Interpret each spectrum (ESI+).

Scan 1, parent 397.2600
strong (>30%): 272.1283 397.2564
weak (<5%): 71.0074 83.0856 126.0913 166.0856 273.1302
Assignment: By mass alone: 126.0913 C7H12NO+, 83.0856 C6H11+. Retention time: 3.8 min.

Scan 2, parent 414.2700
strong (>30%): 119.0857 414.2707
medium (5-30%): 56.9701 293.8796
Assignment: Ion formula probably C24H38NaO4+. The selected precursor is its M+1 isotope peak. Confidence 0.50. Retention time: 5.5 min.

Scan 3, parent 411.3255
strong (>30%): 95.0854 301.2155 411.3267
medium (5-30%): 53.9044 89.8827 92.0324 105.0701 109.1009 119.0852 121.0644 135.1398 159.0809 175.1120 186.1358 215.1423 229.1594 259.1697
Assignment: Ion formula probably C28H43O2+. Confidence 0.76. Retention time: 5.4 min.
Peak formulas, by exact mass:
- 95.0854 C7H11+
- 105.0701 C8H9+
- 109.1009 C8H13+
- 119.0852 C9H11+
- 121.0644 C8H9O+
- 159.0809 C11H11O+
- 175.1120 C12H15O+
- 215.1423 C15H19O+
- 229.1594 C16H21O+
- 259.1697 C17H23O2+
- 301.2155 C20H29O2+
- 411.3267 precursor

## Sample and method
Source: Rattus
Mass spectrometer: Q Exactive
Preparation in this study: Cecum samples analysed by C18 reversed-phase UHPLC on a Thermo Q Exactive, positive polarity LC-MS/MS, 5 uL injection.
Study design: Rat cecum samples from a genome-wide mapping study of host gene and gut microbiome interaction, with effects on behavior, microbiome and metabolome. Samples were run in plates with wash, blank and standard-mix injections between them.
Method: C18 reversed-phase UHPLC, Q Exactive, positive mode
Material: cecum
Project: SEED - Rat Cecum
Keywords: SEED, CMI, rat, cecum
